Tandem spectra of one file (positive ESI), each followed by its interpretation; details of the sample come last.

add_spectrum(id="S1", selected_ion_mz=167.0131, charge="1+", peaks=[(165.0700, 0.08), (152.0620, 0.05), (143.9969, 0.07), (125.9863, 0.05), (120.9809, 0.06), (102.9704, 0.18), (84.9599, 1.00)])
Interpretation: Likely inorganic or metal-containing ion. Elutes at 380 s.

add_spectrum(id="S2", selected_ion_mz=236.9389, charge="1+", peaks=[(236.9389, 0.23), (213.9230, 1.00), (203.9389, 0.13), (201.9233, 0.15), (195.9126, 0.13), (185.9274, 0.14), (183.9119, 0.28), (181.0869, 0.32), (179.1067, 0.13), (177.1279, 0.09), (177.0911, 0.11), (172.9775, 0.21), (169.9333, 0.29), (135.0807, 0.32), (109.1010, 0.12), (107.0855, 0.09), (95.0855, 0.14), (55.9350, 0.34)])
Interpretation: Likely inorganic or metal-containing ion. Elutes at 386 s.

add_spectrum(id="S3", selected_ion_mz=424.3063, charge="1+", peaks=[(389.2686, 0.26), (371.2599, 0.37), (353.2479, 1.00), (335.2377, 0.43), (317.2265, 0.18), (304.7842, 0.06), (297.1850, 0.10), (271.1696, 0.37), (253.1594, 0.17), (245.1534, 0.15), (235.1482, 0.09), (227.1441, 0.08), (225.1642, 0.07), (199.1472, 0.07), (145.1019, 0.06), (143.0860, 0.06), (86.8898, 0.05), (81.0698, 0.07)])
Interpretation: [M+NH4]+ of C24H38O5; best candidate, uncertain: 7-Ketodeoxycholic acid, CC(CCC(=O)O)C1CCC2C3C(=O)CC4CC(O)CCC4(C)C3CC(O)C12C. Likely class: Steroids and steroid derivatives. Elutes at 391 s.
Annotated peaks: m/z 389.2686 C24H37O4+ (H2O + NH3 lost); m/z 353.2479 C24H33O2+ (H9NO3 lost); m/z 335.2377 C24H31O+ (H11NO4 lost); m/z 227.1441 C16H19O+; m/z 225.1642 C17H21+; m/z 145.1019 C11H13+; m/z 143.0860 C11H11+; m/z 81.0698 C6H9+
Structure candidates for C24H38O5 [M+NH4]+, most likely first: 7-Ketodeoxycholic acid, CC(CCC(=O)O)C1CCC2C3C(=O)CC4CC(O)CCC4(C)C3CC(O)C12C: 0.64; something else: 0.36

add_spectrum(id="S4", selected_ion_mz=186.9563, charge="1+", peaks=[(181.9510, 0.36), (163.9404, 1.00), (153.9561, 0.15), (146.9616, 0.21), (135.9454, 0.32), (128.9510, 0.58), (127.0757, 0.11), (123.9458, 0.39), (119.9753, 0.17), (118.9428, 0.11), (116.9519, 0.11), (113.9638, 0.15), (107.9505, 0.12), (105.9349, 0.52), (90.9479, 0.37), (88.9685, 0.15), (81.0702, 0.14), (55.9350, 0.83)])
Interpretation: Likely inorganic or metal-containing ion. Elutes at 392 s.

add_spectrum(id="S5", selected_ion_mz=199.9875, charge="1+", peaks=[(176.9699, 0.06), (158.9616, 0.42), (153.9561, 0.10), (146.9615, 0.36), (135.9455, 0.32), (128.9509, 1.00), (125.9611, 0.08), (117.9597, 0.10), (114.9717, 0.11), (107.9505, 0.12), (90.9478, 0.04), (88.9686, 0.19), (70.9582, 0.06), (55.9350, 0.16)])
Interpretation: Likely inorganic or metal-containing ion. Elutes at 396 s.

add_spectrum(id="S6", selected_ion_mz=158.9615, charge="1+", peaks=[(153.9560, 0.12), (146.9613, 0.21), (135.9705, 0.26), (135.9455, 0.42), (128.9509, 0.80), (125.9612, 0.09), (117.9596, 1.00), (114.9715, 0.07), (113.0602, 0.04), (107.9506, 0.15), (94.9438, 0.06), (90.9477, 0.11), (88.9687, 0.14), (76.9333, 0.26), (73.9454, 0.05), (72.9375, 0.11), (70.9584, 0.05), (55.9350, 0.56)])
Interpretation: Likely inorganic or metal-containing ion. Elutes at 402 s.

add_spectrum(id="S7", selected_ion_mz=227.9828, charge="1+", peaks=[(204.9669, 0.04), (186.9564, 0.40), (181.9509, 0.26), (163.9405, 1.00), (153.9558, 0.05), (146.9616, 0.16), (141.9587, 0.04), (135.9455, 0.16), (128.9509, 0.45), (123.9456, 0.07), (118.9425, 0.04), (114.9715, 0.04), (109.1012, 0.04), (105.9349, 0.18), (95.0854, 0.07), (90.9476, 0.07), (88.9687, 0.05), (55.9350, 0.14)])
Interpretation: Likely inorganic or metal-containing ion. Elutes at 406 s.

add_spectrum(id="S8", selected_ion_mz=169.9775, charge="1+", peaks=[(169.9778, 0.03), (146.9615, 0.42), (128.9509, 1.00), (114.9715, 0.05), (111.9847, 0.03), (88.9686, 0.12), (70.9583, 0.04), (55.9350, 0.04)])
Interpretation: Likely inorganic or metal-containing ion. Elutes at 407 s.

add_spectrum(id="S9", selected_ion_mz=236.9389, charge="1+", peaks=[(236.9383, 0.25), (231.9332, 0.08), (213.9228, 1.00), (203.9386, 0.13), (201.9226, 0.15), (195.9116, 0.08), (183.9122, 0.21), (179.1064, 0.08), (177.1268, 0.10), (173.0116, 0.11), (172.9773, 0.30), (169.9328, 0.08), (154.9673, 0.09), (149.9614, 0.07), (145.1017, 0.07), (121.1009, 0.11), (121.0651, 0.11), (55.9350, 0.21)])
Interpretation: Likely inorganic or metal-containing ion. Elutes at 410 s.

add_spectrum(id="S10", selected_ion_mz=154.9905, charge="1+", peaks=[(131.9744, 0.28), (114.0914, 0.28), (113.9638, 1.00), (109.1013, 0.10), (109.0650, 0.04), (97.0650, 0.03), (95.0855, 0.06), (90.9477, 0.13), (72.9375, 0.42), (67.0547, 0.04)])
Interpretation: Reads as iron adduct ion (FeC4H7N2O+). Elutes at 410 s.

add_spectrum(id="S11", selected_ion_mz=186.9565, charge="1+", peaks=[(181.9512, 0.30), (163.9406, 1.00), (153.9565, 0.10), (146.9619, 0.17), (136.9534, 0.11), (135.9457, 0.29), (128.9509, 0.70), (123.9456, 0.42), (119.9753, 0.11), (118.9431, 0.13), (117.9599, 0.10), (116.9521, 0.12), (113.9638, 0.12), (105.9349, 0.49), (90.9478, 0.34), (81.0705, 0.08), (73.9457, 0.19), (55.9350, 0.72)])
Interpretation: Likely inorganic or metal-containing ion. Elutes at 420 s.

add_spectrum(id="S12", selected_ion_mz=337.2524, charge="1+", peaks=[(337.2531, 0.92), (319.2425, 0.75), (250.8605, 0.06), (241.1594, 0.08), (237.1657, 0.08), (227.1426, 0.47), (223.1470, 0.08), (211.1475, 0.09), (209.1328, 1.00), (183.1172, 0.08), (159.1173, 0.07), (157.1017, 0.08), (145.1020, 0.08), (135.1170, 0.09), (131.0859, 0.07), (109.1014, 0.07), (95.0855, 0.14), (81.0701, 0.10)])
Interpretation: Best ion formula, uncertain: C24H33O+. May be an in-source fragment. Elutes at 423 s.
Annotated peaks: m/z 337.2531 C24H33O+ (precursor); m/z 319.2425 C24H31+ (H2O lost); m/z 241.1594 C17H21O+ (C7H12 lost); m/z 227.1426 C16H19O+; m/z 211.1475 C16H19+; m/z 209.1328 C16H17+; m/z 183.1172 C14H15+; m/z 159.1173 C12H15+; m/z 157.1017 C12H13+; m/z 145.1020 C11H13+; m/z 135.1170 C10H15+; m/z 131.0859 C10H11+; m/z 109.1014 C8H13+; m/z 95.0855 C7H11+; m/z 81.0701 C6H9+

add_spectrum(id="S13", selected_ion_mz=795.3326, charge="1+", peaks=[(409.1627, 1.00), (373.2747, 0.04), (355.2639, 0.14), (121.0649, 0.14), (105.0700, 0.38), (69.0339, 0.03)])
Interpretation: By mass alone: 121.0649 C8H9O+, 105.0700 C8H9+. No formula scored well. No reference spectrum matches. Elutes at 423 s.

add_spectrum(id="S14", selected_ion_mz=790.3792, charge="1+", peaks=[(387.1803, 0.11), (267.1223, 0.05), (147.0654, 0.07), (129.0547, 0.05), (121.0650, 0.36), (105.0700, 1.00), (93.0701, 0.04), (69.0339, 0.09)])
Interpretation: Likely formula C22H26O6 ([2M+NH4]+, ion C44H56NO12+). This ion alone may not settle the call. Elutes at 424 s.
Annotated peaks: m/z 387.1803 C22H27O6+; m/z 267.1223 C14H19O5+; m/z 147.0654 C6H11O4+; m/z 129.0547 C6H9O3+; m/z 121.0650 C8H9O+; m/z 105.0700 C8H9+; m/z 69.0339 C4H5O+

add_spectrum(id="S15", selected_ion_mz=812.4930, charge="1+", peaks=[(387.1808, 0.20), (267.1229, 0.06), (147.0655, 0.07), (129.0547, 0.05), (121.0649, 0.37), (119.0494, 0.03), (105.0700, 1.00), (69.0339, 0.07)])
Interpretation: By mass alone: 147.0655 C6H11O4+, 121.0649 C8H9O+, 105.0700 C8H9+, 69.0339 C4H5O+. No formula scored well. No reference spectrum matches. Elutes at 425 s.

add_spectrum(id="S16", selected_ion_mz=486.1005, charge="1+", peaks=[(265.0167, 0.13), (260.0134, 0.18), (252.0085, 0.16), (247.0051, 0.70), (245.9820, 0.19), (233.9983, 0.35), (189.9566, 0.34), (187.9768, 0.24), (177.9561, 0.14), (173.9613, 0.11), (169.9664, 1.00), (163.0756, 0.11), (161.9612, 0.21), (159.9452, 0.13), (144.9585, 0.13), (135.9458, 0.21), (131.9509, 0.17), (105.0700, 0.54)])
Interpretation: Likely inorganic or metal-containing ion. Elutes at 427 s.

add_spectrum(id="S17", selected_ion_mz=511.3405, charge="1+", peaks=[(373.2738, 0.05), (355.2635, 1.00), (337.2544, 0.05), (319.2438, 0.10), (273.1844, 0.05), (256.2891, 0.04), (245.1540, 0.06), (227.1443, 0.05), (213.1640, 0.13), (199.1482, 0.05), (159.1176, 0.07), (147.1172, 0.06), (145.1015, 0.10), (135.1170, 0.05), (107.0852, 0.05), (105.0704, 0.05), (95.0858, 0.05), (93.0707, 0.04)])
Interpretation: By mass alone: 147.1172 C11H15+, 145.1015 C11H13+. No formula scored well. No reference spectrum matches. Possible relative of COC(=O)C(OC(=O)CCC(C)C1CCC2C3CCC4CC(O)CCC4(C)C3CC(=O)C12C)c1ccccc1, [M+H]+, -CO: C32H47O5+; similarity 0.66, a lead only. Elutes at 428 s.

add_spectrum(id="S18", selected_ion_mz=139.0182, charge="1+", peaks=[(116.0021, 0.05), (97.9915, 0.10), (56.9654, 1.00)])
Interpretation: Reads as calcium adduct ion (CaC4H7N2O+). Elutes at 429 s.

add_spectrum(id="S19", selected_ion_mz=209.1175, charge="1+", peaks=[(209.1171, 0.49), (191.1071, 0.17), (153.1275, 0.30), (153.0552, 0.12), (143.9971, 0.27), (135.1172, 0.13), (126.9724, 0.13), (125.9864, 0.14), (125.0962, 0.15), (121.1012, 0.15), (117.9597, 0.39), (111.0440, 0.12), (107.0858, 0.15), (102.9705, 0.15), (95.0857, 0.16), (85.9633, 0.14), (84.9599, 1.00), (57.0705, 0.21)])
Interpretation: Best ion formula, uncertain: C12H17O3+. Elutes at 435 s.

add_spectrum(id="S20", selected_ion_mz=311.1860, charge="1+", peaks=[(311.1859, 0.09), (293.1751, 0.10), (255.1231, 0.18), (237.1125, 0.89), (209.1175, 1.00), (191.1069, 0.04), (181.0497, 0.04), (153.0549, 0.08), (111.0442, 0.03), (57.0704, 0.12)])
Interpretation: Likely formula C17H26O5 ([M+H]+, ion C17H27O5+). Elutes at 435 s.
Annotated peaks: m/z 311.1859 C17H27O5+ (precursor); m/z 293.1751 C17H25O4+ (H2O lost); m/z 255.1231 C13H19O5+ (C4H8 lost); m/z 237.1125 C13H17O4+ (C4H10O lost); m/z 209.1175 C12H17O3+; m/z 191.1069 C12H15O2+; m/z 181.0497 C9H9O4+; m/z 153.0549 C8H9O3+; m/z 57.0704 C4H9+

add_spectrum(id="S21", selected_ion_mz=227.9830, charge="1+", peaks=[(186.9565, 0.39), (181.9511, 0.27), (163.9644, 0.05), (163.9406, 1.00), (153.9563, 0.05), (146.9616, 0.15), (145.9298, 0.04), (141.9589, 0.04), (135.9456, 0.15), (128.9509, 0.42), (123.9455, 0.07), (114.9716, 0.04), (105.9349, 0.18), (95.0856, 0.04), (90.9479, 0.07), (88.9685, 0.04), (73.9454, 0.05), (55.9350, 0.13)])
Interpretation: Likely inorganic or metal-containing ion. Elutes at 438 s.

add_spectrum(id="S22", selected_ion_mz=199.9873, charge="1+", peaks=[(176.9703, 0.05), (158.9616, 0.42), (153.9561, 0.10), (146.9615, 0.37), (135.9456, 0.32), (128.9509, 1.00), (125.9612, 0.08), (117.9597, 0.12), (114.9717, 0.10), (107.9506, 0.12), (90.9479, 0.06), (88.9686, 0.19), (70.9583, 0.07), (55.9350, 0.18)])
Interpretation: Likely inorganic or metal-containing ion. Elutes at 440 s.

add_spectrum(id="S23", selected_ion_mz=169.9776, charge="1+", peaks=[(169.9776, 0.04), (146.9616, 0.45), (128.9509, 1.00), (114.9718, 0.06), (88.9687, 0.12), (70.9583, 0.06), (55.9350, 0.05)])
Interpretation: Likely inorganic or metal-containing ion. Elutes at 441 s.

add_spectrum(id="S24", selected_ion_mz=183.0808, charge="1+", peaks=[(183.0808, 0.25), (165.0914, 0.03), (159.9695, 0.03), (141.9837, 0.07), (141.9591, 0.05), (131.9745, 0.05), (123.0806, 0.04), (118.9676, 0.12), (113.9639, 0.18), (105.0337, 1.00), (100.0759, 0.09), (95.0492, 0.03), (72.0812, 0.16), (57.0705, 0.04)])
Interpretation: [M+H]+ of C13H10O, probably Benzophenone, O=C(c1ccccc1)c1ccccc1. Likely class: Benzene and substituted derivatives. This scan alone may not settle the call. Elutes at 444 s.
Annotated peaks: m/z 183.0808 C13H11O+ (precursor); m/z 105.0337 C7H5O+ benzoyl
Structure candidates for C13H10O [M+H]+, most likely first: Benzophenone, O=C(c1ccccc1)c1ccccc1: 0.88; something else: 0.12

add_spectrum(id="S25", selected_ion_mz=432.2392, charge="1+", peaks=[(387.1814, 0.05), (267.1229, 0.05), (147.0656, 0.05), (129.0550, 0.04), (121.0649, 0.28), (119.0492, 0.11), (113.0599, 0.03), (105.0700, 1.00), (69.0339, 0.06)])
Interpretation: Best ion formula, uncertain: C24H34NO6+. Elutes at 447 s.
Annotated peaks: m/z 387.1814 C22H27O6+ (C2H7N lost); m/z 267.1229 C14H19O5+; m/z 147.0656 C6H11O4+; m/z 121.0649 C8H9O+; m/z 119.0492 C8H7O+; m/z 105.0700 C8H9+; m/z 69.0339 C4H5O+

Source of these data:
Organism: Mus musculus
Mass spectrometer: Q Exactive
Preparation in this study: Microflow LC on a Q Exactive.
Study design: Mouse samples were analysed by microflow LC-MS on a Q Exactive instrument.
Method: microflow LC, Q Exactive
Project: 07192021 samples QE data
